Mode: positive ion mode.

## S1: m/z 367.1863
83.0498=20 C5H7O+
95.0496=22 C6H7O+
121.0651=21 C8H9O+
136.0763=19 C8H10NO+
159.0809=24 C11H11O+
164.0706=26 C9H10NO2+
173.0957=26 C12H13O+ (loss of C6H14N2O5)
189.0915=20 C12H13O2+ (loss of C6H14N2O4)
196.0966=19 C10H14NO3+ (loss of C8H13NO3)
215.1067=25 C14H15O2+ (loss of C4H12N2O4)
233.1288=165 C13H17N2O2+ (loss of C5H10O4)
244.0972=20
289.1171=26
290.1027=25 C15H16NO5+ (loss of C3H11NO)
303.0907=20
303.1282=24
304.1194=19 C16H18NO5+ (loss of C2H9NO)
305.1479=21
307.1296=23 C15H19N2O5+ (loss of C3H8O)
317.1147=19
322.1294=24 C16H20NO6+ (loss of C2H7N)
335.1240=51
335.1620=20 C17H23N2O5+ (loss of CH4O)
348.1461=20
349.1382=84
349.1771=27 C18H25N2O5+ (loss of H2O)
350.1254=51
367.1874=1000 C18H27N2O6+ (precursor)
Tentative composition C18H27N2O6+. The call may need more than this one scan. It comes off at 234 s.

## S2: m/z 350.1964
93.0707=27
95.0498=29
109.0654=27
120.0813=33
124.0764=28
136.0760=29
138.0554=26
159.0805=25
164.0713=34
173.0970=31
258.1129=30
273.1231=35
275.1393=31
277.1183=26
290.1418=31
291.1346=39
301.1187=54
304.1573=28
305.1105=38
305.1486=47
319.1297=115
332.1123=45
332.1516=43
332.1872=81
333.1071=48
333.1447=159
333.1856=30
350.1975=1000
Tentative composition C19H28NO5+. This scan alone may not settle the call. It comes off at 234 s.

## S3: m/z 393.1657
70.0659=81 C4H8N+
72.0817=69 C4H10N+
86.0972=75 C5H12N+
110.0601=84 C6H8NO+
120.0810=98 C8H10N+
124.0759=76 C7H10NO+
135.0803=80 C9H11O+
138.0547=80 C7H8NO2+
227.1066=74 C15H15O2+ (loss of C4H10N2O5)
241.0876=75 C15H13O3+ (loss of C4H12N2O4)
255.1021=85 C16H15O3+ (loss of C3H10N2O4)
301.1111=77
315.1320=86 C14H21NO7+•
329.1074=73
329.1471=76 C15H23NO7+•
330.1349=72 C18H20NO5+ (loss of CH5NO2)
333.1425=72
343.1274=69
347.1171=97
347.1574=89
357.1024=75
357.1412=80
361.1412=176 C18H21N2O6+ (loss of CH4O)
375.1113=146
375.1548=310 C19H23N2O6+ (loss of H2O)
376.1017=70
376.1439=129
393.1649=1000 C19H25N2O7+ (precursor)
Tentative composition C19H25N2O7+. It comes off at 235 s.

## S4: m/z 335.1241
70.0662=93 C4H8N+
72.0818=104 C4H10N+
116.0707=196 C5H10NO2+
120.0811=206 C8H10N+
124.0763=111 C7H10NO+
126.0556=91 C6H8NO2+
136.0760=83 C8H10NO+ (loss of C8H9NO5)
164.1447=93
168.0662=119 C8H10NO3+ (loss of C8H9NO3)
173.0967=95 C12H13O+ (loss of C4H6N2O5)
186.0765=139 C8H12NO4+ (loss of C8H7NO2)
201.0918=110 C13H13O2+ (loss of C3H6N2O4)
229.0874=100 C14H13O3+ (loss of C2H6N2O3)
243.1045=87
244.0977=95 C14H14NO3+ (loss of C2H5NO3)
275.1055=156
275.1374=157
289.1166=154
290.1088=127
290.1414=124
291.1323=93
303.0981=153 C15H15N2O5+ (loss of CH4O)
303.1357=276
317.1124=288
317.1503=344
318.1004=154
318.1367=192
335.1237=1000 C16H19N2O6+ (precursor)
Tentative composition C16H19N2O6+. Possibly formed in the source. It comes off at 235 s.

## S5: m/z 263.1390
69.0707=153 C5H9+ (loss of C9H10N2O3)
70.0659=28 C4H8N+ (loss of C10H11NO3)
81.0706=35 C6H9+ (loss of C8H10N2O3)
91.0548=29 C7H7+ (loss of C7H12N2O3)
97.0654=69 C6H9O+ (loss of C8H10N2O2)
105.0704=32 C8H9+ (loss of C6H10N2O3)
116.0707=38 C5H10NO2+ (loss of C9H9NO)
120.0811=50 C8H10N+ (loss of C6H9NO3)
122.0966=123 C8H12N+ (loss of C6H7NO3)
129.0910=49 C7H13O2+ (loss of C7H6N2O)
157.1014=27 C12H13+ (loss of C2H6N2O3)
161.0958=30 C11H13O+ (loss of C3H6N2O2)
172.1330=74
175.0750=35 C11H11O2+ (loss of C3H8N2O)
182.1176=121 C10H16NO2+ (loss of C4H3NO)
200.1277=95
204.1015=45
217.0861=28 C13H13O3+ (loss of CH6N2)
218.0945=132 C13H14O3+•
218.1178=51 C13H16NO2+ (loss of CH3NO)
228.1225=94
231.1134=82 C13H15N2O2+ (loss of CH4O)
232.0969=48 C13H14NO3+ (loss of CH5N)
245.0554=30
245.0910=37
245.1293=136 C14H17N2O2+ (loss of H2O)
246.1121=139
263.1393=1000 C14H19N2O3+ (precursor)
Tentative composition C14H19N2O3+. It comes off at 235 s.

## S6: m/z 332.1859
70.0659=19 C4H8N+
72.0816=18 C4H10N+
79.0549=19 C6H7+
83.0499=16 C5H7O+
84.0451=16 C4H6NO+
84.0814=23 C5H10N+
86.0971=55 C5H12N+
93.0703=16 C7H9+
99.0446=15 C5H7O2+
101.0600=16 C5H9O2+
109.0653=19 C7H9O+
120.0810=19 C8H10N+
131.0856=15 C10H11+
163.0757=17 C10H11O2+ (loss of C9H15NO2)
164.1436=35 C11H18N+ (loss of C8H8O4)
173.0961=16 C12H13O+ (loss of C7H13NO3)
173.1285=28
187.1118=16 C13H15O+ (loss of C6H11NO3)
199.1119=19 C14H15O+ (loss of C5H11NO3)
227.1061=15
273.1223=23
287.1340=17
291.1331=22
301.1188=42
314.1115=20
315.0950=26
315.1338=51
332.1857=1000 C19H26NO4+ (precursor)
Tentative composition C19H26NO4+. It comes off at 236 s.

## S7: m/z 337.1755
120.0810=84 C8H10N+
124.0764=50 C7H10NO+
173.0967=53 C12H13O+ (loss of C5H12N2O4)
231.1036=48
232.0982=55 C13H14NO3+ (loss of C4H11NO2)
246.1135=69 C14H16NO3+ (loss of C3H9NO2)
259.1080=63 C14H15N2O3+ (loss of C3H10O2)
260.0907=76
263.1021=50
273.1142=46 C16H17O4+ (loss of CH8N2O)
274.1057=76
276.1243=51 C15H18NO4+ (loss of C2H7NO)
277.1188=109 C14H17N2O4+ (loss of C3H8O)
278.1036=59 C14H16NO5+ (loss of C3H9N)
287.1032=146
287.1405=74 C16H19N2O3+ (loss of CH6O2)
291.1336=88
292.1190=113 C15H18NO5+ (loss of C2H7N)
292.1551=58 C16H22NO4+ (loss of CH3NO)
302.1040=63
305.1143=286
305.1509=107 C16H21N2O4+ (loss of CH4O)
306.0989=62
319.1297=306
319.1663=119 C17H23N2O4+ (loss of H2O)
320.1142=113
320.1522=57
337.1783=1000 C17H25N2O5+ (precursor)
Tentative composition C17H25N2O5+. Another ion of the same compound would help confirm this. It comes off at 236 s.

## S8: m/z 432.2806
87.0447=59 C4H7O2+
89.0603=1000 C4H9O2+
90.0635=31
107.0707=25
133.0860=557
134.0893=32
177.1120=174 C8H17O4+
221.1372=31
415.2537=154 C18H39O10+ (loss of NH3)
416.2573=25
Likely Nonaethylene glycol, OCCOCCOCCOCCOCCOCCOCCOCCOCCO (C18H38O10, [M+NH4]+). It comes off at 236 s.
Structure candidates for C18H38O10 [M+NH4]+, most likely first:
- Nonaethylene glycol, OCCOCCOCCOCCOCCOCCOCCOCCOCCO 0.88
- not listed 0.12

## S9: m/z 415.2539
69.0342=22
70.0659=24
72.0816=28
86.0972=47
87.0446=80 C4H7O2+
89.0603=1000 C4H9O2+
90.0637=31
95.0496=23
102.0553=21
107.0709=31
116.0709=26
121.0651=21
124.0759=21
130.0863=30
133.0860=478
134.0896=25
177.1121=107 C8H17O4+
189.0912=21
Likely Nonaethylene glycol, OCCOCCOCCOCCOCCOCCOCCOCCOCCO (C18H38O10, [M+H]+). Likely class: Organooxygen compounds. It comes off at 236 s.
Structure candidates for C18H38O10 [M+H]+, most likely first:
- Nonaethylene glycol, OCCOCCOCCOCCOCCOCCOCCOCCOCCO 0.89
- not listed 0.11

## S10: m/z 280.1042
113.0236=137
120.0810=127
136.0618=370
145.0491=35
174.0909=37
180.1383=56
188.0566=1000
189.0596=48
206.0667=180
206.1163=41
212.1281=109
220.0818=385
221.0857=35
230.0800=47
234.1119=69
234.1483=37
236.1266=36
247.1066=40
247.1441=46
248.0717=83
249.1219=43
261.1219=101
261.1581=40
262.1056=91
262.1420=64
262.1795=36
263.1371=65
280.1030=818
By mass alone: 120.0810 C8H10N+, 113.0236 C5H5O3+. Formula: undetermined. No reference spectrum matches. It comes off at 237 s.

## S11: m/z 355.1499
95.0499=277 C6H7O+
101.0601=261 C5H9O2+
110.0604=242 C6H8NO+
124.0760=246 C7H10NO+
173.0963=268 C12H13O+ (loss of C4H10N2O6)
177.0913=244 C11H13O2+ (loss of C5H10N2O5)
189.0915=268 C12H13O2+ (loss of C4H10N2O5)
203.1071=336 C13H15O2+ (loss of C3H8N2O5)
218.0821=250 C12H12NO3+ (loss of C4H11NO4)
232.0972=240 C13H14NO3+ (loss of C3H9NO4)
250.1085=261 C13H16NO4+ (loss of C3H7NO3)
260.0925=316 C14H14NO4+ (loss of C2H9NO3)
264.0878=253 C13H14NO5+ (loss of C3H9NO2)
277.1184=299 C14H17N2O4+ (loss of C2H6O3)
278.1046=358
280.1422=426 C14H20N2O4+•
281.1505=575 C14H21N2O4+ (loss of C2H2O3)
292.1169=468
295.1284=339
305.1147=289 C15H17N2O5+ (loss of CH6O2)
306.0985=239 C15H16NO6+ (loss of CH7NO)
309.1441=417
323.1245=481 C15H19N2O6+ (loss of CH4O)
324.1071=245
337.1382=633
338.1208=515
340.1629=985
355.1493=1000 C16H23N2O7+ (precursor)
Tentative composition C16H23N2O7+. It comes off at 237 s.

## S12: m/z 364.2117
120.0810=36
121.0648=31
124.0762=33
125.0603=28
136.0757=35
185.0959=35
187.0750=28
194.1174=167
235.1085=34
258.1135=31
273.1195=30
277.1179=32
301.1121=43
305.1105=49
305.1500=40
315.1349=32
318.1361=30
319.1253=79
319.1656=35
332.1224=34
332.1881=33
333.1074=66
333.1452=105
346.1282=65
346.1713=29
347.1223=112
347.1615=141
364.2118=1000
Tentative composition C20H30NO5+. This scan alone may not settle the call. It comes off at 237 s.

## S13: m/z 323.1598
120.0811=74 C8H10N+
136.0762=50 C8H10NO+ (loss of C8H13NO4)
138.0919=49 C8H12NO+ (loss of C8H11NO4)
174.0926=51 C11H12NO+ (loss of C5H11NO4)
218.0827=56 C12H12NO3+ (loss of C4H11NO2)
232.0985=56 C13H14NO3+ (loss of C3H9NO2)
246.1134=102 C14H16NO3+ (loss of C2H7NO2)
249.1242=86 C13H17N2O3+ (loss of C3H6O2)
259.1082=57 C14H15N2O3+ (loss of C2H8O2)
260.1301=58
262.1090=62 C14H16NO4+ (loss of C2H7NO)
263.1023=55
263.1421=57
264.1239=55 C14H18NO4+ (loss of C2H5NO)
273.1237=103 C15H17N2O3+ (loss of CH6O2)
274.1087=64 C15H16NO4+ (loss of CH7NO)
277.1163=69
278.1038=54 C14H16NO5+ (loss of C2H7N)
278.1403=57 C15H20NO4+ (loss of CH3NO)
288.1246=50 C16H18NO4+ (loss of H2O + NH3)
291.0985=76
291.1348=218 C15H19N2O4+ (loss of CH4O)
292.1202=63
305.1134=203
305.1504=221 C16H21N2O4+ (loss of H2O)
306.0989=97
306.1349=237 C16H20NO5+ (loss of NH3)
323.1617=1000 C16H23N2O5+ (precursor)
Tentative composition C16H23N2O5+. It comes off at 237 s.

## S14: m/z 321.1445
70.0660=40 C4H8N+
83.0498=46 C5H7O+
95.0497=48 C6H7O+
98.0606=44 C5H8NO+
99.0447=46 C5H7O2+
107.0859=40 C8H11+
124.0762=42 C7H10NO+ (loss of C9H11NO4)
131.0858=40 C10H11+ (loss of C6H10N2O5)
143.0855=47 C11H11+ (loss of C5H10N2O5)
159.0805=46 C11H11O+ (loss of C5H10N2O4)
159.1168=47 C12H15+ (loss of C4H6N2O5)
187.1121=42 C13H15O+ (loss of C3H6N2O4)
201.0904=41
216.1033=42 C13H14NO2+ (loss of C3H7NO3)
234.1122=46 C13H16NO3+ (loss of C3H5NO2)
244.0972=47 C14H14NO3+ (loss of C2H7NO2)
258.1139=44 C15H16NO3+ (loss of CH5NO2)
261.1229=82
271.1075=63 C15H15N2O3+ (loss of CH6O2)
275.1376=58
276.1241=76 C15H18NO4+ (loss of CH3NO)
277.1541=60
289.1188=198 C15H17N2O4+ (loss of CH4O)
303.0960=79
303.1331=202
303.1701=47
304.1190=131 C16H18NO5+ (loss of NH3)
321.1451=1000 C16H21N2O5+ (precursor)
The ion is C16H21N2O5+. It comes off at 237 s.
Structure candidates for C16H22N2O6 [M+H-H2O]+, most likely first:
- Pyriferine b, C=C1CCC(OC)C(=O)C1=C(O)C1(C)NC(=O)CCC(N)C(=O)O1 0.12
- not listed 0.88

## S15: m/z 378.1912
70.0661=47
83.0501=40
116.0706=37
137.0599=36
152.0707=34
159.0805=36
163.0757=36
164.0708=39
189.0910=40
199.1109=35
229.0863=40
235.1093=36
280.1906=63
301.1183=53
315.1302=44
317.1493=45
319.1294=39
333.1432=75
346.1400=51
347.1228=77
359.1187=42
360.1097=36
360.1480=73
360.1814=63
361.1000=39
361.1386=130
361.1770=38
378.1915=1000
Tentative composition C20H28NO6+. It comes off at 238 s.

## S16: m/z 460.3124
70.0659=118
72.0816=119
83.0499=81 C5H7O+
84.0451=94
84.0813=93
86.0969=334
87.0446=87 C4H7O2+
89.0603=1000 C4H9O2+
95.0498=87 C6H7O+
99.0446=96 C5H7O2+
101.0601=77 C5H9O2+
102.0555=99
111.0445=120 C6H7O2+
113.0598=81 C6H9O2+
116.0709=153
119.0860=77 C9H11+
120.0808=71
125.0601=67 C7H9O2+
130.0865=75
133.0861=808
153.0549=68 C8H9O3+
177.1118=277 C8H17O4+
199.0756=66 C13H11O2+
283.1750=83 C12H27O7+ (loss of C8H19NO3)
415.2520=243
428.1439=77
442.1583=132
443.1392=81
Tentative composition C20H46NO10+. This scan alone may not settle the call. It comes off at 238 s.

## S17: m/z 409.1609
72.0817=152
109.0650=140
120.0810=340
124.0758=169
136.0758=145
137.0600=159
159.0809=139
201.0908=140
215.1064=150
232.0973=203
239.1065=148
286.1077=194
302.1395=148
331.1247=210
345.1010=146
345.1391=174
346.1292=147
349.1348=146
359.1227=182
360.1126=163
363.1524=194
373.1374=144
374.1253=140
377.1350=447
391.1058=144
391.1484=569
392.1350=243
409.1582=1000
Neutral losses: NH3 to 392.1350, CH4O to 377.1350, H2O + NH3 to 374.1253. Tentative formulas, best first: C20H26FN2O4S+ (87% of fragment height). The first would be C20H25FN2O4S as [M+H]+. Under C20H26FN2O4S+: fragments: 392.1350 C20H23FNO4S+, 391.1484 C20H24FN2O3S+, 377.1350 C19H22FN2O3S+, 359.1227 C19H20FN2O2S+, 346.1292 C19H21FNO2S+, 232.0973 C13H14NO3+, 215.1064 C14H15O2+, 201.0908 C13H13O2+, 159.0809 C11H11O+, 137.0600 C8H9O2+, 136.0758 C8H10NO+, 124.0758 C7H10NO+, 120.0810 C8H10N+, 109.0650 C7H9O+, 72.0817 C4H10N+. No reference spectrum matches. It comes off at 239 s.

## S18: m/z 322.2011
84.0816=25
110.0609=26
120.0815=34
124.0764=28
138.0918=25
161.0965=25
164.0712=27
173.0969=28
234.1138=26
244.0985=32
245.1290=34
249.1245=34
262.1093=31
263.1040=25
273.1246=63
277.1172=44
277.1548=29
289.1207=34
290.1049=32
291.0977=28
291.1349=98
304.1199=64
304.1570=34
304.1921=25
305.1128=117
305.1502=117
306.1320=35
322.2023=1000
Tentative composition C18H28NO4+. Another ion of the same compound would help confirm this. It comes off at 239 s.

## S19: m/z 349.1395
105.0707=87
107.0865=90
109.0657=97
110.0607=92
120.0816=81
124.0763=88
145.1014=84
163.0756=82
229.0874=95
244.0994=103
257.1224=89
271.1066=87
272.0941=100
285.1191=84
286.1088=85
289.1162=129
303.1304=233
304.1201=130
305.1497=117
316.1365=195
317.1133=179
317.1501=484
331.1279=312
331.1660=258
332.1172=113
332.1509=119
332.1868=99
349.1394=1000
Tentative composition C17H21N2O6+. It comes off at 239 s.

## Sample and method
Listed for the study as a whole: Synechococcus, environmental samples
Acquired on: Q Exactive
Method: Pos mode, MS2
Dataset: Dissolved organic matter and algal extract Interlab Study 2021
